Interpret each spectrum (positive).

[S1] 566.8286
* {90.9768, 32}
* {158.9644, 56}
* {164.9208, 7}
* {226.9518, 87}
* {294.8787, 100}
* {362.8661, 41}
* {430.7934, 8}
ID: Reads as inorganic or metal-containing ion. Retention time: 1.8 min.

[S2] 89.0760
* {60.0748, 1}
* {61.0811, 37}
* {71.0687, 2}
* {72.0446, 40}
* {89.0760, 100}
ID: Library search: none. Formula: undetermined. Losses from the precursor: CO to 61.0811. Retention time: 2.0 min.

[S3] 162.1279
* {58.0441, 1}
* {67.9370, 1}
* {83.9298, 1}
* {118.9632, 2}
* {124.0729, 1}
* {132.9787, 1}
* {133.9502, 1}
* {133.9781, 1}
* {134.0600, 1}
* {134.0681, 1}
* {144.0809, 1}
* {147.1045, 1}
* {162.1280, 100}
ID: Composition C11H16N+; not identified further. This ion alone may not settle the call. Retention time: 6.4 min.

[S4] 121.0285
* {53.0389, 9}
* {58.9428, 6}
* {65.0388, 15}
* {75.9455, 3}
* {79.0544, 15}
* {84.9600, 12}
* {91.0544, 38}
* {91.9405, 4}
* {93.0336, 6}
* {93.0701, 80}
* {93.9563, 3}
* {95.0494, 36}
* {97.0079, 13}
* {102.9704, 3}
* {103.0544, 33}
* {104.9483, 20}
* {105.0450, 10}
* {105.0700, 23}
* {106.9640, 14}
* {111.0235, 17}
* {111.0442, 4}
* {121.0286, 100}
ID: Composition C7H5O2+; not identified further. Retention time: 6.6 min.

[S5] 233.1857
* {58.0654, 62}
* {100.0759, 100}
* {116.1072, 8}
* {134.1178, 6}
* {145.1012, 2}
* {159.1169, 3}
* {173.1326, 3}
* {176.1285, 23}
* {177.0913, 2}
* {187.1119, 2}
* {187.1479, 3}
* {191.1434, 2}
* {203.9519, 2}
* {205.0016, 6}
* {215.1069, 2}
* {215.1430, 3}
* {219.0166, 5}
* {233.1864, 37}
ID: Ion C11H25N2O3+, likely [M+H]+ of C11H24N2O3; structure open. Retention time: 8.2 min.
Peaks: m/z 58.0654 C3H8N+ (C8H17NO3 lost) | m/z 100.0759 C5H10NO+ (C6H15NO2 lost) | m/z 116.1072 C6H14NO+ (C5H11NO2 lost) | m/z 134.1178 C6H16NO2+ (C5H9NO lost) | m/z 176.1285 C8H18NO3+ (C3H7N lost) | m/z 233.1864 C11H25N2O3+ (precursor)

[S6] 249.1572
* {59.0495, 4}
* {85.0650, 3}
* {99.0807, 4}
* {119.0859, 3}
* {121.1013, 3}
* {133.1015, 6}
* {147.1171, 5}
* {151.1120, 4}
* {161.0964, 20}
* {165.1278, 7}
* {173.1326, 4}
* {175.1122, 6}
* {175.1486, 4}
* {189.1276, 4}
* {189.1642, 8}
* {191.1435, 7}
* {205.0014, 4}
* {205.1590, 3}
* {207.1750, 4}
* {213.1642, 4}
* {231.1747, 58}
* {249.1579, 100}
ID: Ion formula probably C12H22N2NaO2+. This ion alone may not settle the call. Retention time: 9.1 min.

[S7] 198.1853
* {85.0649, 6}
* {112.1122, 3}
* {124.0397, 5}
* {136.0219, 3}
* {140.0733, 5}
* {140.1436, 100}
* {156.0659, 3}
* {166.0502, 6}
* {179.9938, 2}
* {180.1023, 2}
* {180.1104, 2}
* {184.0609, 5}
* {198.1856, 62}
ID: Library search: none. Ranked ion formulas (unconfirmed): C12H24NO+ 0.40. Small ions: 140.1436 C9H18N+, 85.0649 C5H9O+. Retention time: 9.7 min.

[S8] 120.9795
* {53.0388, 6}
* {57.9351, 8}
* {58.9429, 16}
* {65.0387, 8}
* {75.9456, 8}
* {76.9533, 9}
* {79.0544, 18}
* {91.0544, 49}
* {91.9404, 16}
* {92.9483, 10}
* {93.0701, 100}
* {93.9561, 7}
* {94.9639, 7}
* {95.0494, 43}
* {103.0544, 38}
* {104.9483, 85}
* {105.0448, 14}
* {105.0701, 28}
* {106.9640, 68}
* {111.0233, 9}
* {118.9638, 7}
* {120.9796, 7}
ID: Reads as nickel adduct ion (NiC2H7O2+). Retention time: 10.6 min.

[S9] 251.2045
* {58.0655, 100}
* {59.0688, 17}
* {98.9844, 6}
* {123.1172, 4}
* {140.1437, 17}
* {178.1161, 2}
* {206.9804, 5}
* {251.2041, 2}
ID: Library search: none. Formula: undetermined. Retention time: 10.7 min.

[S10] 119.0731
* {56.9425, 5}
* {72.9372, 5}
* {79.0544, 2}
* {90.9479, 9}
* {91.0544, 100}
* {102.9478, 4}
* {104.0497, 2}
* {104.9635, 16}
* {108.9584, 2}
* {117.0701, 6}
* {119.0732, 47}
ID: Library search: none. Formula: undetermined. Small ions: 91.0544 C7H7+. Possible markers: 91.0544 (benzyl or tropylium). Retention time: 11.6 min.

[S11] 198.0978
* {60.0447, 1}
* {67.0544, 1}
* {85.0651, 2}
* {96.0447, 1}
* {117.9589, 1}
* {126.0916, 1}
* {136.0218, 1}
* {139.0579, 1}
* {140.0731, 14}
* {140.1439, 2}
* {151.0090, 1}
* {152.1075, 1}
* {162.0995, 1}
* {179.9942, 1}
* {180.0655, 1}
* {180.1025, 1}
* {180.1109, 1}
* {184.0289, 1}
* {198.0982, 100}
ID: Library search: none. Formula: undetermined. Small ions: 60.0447 C2H6NO+. Retention time: 12.1 min.

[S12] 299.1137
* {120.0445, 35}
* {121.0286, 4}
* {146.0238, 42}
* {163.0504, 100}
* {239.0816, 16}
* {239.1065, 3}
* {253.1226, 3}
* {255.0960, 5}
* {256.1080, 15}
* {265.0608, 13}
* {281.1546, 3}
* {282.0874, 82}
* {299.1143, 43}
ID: Likely 4-[[4-(carbamoylamino)benzoyl]amino]benzamide, NC(=O)Nc1ccc(C(=O)Nc2ccc(C(N)=O)cc2)cc1 (C15H14N4O3, [M+H]+). Likely class: Benzene and substituted derivatives. Retention time: 12.5 min.
Peaks: m/z 120.0445 C7H6NO+ (C8H9N3O2 lost) | m/z 163.0504 C8H7N2O2+ (C7H8N2O lost) | m/z 239.0816 C14H11N2O2+ (CH4N2O lost) | m/z 256.1080 C14H14N3O2+ (HNCO lost) | m/z 282.0874 C15H12N3O3+ (NH3 lost) | m/z 299.1143 C15H15N4O3+ (precursor)
Possible structures for C15H14N4O3 [M+H]+ (probability): 4-[[4-(carbamoylamino)benzoyl]amino]benzamide, NC(=O)Nc1ccc(C(=O)Nc2ccc(C(N)=O)cc2)cc1, p=0.78 | none of these, p=0.22

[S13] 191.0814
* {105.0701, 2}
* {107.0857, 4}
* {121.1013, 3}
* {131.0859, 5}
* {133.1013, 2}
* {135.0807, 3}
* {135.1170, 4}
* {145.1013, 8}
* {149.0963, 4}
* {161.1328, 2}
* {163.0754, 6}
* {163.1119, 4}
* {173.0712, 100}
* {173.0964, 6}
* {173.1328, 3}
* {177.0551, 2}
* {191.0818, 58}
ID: Ion C10H11N2O2+, likely [M+H]+ of C10H10N2O2; structure open. Retention time: 12.5 min.
Peaks: m/z 173.0712 C10H9N2O+ (H2O lost) | m/z 191.0818 C10H11N2O2+ (precursor)
Possible structures for C10H10N2O2 [M+H]+ (probability): 2-[(1S)-1-hydroxyethyl]-1H-quinazolin-4-one, CC(O)c1nc(O)c2ccccc2n1, p=0.12 | O=c1[nH]c2cccc3c2n1CCC3O, p=0.06 | 2-hydroxy-2,3-dihydro-1H-pyrazolo[1,2-a]indazol-5-one, O=c1c2ccccc2n2n1CC(O)C2, p=0.04 | none of these, p=0.78

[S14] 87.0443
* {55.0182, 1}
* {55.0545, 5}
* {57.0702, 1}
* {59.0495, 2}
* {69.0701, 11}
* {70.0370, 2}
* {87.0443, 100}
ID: Ion formula probably C4H7O2+. Possibly formed in the source. Retention time: 15.9 min.

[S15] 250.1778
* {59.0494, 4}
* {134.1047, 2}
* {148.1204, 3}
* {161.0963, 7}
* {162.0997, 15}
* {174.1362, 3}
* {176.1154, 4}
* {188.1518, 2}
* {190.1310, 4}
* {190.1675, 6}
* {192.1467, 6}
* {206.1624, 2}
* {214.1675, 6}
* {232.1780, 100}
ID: Composition C13H25NNaO2+; not identified further. This ion alone may not settle the call. Much of the strong signal is not assigned to this ion. Retention time: 17.1 min.

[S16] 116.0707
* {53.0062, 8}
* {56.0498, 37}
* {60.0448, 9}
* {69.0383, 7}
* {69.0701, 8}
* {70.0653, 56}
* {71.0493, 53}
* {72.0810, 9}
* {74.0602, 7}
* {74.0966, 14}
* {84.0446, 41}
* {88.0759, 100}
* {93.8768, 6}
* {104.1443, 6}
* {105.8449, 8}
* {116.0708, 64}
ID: Ion C5H10NO2+, likely [M+H]+ of C5H9NO2; structure open. Retention time: 17.2 min.
Peaks: m/z 56.0498 C3H6N+ (C2H4O2 lost) | m/z 60.0448 C2H6NO+ (C3H4O lost) | m/z 70.0653 C4H8N+ (CH2O2 lost) | m/z 71.0493 C4H7O+ (CH3NO lost) | m/z 72.0810 C4H10N+ (CO2 lost) | m/z 74.0602 C3H8NO+ (C2H2O lost) | m/z 84.0446 C4H6NO+ (CH4O lost) | m/z 88.0759 C4H10NO+ (CO lost) | m/z 116.0708 C5H10NO2+ (precursor)

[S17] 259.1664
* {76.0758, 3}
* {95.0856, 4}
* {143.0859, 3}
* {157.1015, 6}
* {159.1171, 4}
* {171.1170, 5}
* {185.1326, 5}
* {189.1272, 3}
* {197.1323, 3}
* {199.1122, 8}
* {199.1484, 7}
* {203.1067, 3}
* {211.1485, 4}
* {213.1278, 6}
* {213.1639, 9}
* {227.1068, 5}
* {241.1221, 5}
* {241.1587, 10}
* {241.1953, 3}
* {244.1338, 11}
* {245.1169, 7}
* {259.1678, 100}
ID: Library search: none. Formula: undetermined. Small ions: 95.0856 C7H11+, 76.0758 C3H10NO+. Retention time: 17.7 min.

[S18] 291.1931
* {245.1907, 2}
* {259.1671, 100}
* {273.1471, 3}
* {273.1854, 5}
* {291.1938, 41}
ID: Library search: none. Ranked ion formulas (unconfirmed): C16H28NaO3+ 0.08. Losses from the precursor: CH4O to 259.1671. Retention time: 17.9 min.

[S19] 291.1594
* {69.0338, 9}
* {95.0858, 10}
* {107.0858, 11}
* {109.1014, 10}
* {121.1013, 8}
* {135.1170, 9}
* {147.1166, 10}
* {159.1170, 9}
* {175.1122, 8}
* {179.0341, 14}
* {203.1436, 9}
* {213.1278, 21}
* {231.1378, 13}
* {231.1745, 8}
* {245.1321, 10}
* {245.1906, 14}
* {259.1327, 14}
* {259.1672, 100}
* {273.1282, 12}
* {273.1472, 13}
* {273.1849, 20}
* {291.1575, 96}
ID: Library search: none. Formula: undetermined. Losses from the precursor: CH4O to 259.1327, C2H4O2 to 231.1378. Small ions: 159.1170 C12H15+, 147.1166 C11H15+, 135.1170 C10H15+, 121.1013 C9H13+, 109.1014 C8H13+, 107.0858 C8H11+, 95.0858 C7H11+, 69.0338 C4H5O+. Retention time: 18.1 min.

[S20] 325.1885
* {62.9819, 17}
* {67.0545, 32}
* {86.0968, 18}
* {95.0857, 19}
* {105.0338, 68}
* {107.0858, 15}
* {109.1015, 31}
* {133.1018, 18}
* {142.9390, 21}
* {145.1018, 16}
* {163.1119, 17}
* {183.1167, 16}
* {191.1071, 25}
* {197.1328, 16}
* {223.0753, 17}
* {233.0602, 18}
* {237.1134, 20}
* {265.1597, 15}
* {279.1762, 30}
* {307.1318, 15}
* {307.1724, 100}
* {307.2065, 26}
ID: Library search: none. Formula: undetermined. Small ions: 145.1018 C11H13+, 133.1018 C10H13+, 109.1015 C8H13+, 107.0858 C8H11+, 95.0857 C7H11+, 86.0968 C5H12N+, 67.0545 C5H7+. Possible markers: 86.0968 (leucine or isoleucine immonium). Retention time: 18.2 min.

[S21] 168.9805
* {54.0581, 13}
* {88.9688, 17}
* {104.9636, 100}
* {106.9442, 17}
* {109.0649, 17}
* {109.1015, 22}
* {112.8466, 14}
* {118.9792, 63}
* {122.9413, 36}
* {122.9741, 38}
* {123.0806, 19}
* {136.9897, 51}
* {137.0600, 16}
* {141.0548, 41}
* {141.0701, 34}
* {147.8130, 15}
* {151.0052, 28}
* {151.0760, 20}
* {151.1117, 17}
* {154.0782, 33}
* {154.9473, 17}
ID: Ion C3H5O6S+, likely [M+H]+ of C3H4O6S; structure open. Retention time: 18.4 min.

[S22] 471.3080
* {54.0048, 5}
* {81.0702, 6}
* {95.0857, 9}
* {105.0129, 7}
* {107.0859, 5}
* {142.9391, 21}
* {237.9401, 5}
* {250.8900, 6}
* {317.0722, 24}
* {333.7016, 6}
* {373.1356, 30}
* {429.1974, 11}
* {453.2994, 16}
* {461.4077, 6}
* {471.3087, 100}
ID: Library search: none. Formula: undetermined. Losses from the precursor: H2O to 453.2994. Small ions: 107.0859 C8H11+, 95.0857 C7H11+, 81.0702 C6H9+. Retention time: 19.7 min.

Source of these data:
MS platform: Q Exactive HF
Study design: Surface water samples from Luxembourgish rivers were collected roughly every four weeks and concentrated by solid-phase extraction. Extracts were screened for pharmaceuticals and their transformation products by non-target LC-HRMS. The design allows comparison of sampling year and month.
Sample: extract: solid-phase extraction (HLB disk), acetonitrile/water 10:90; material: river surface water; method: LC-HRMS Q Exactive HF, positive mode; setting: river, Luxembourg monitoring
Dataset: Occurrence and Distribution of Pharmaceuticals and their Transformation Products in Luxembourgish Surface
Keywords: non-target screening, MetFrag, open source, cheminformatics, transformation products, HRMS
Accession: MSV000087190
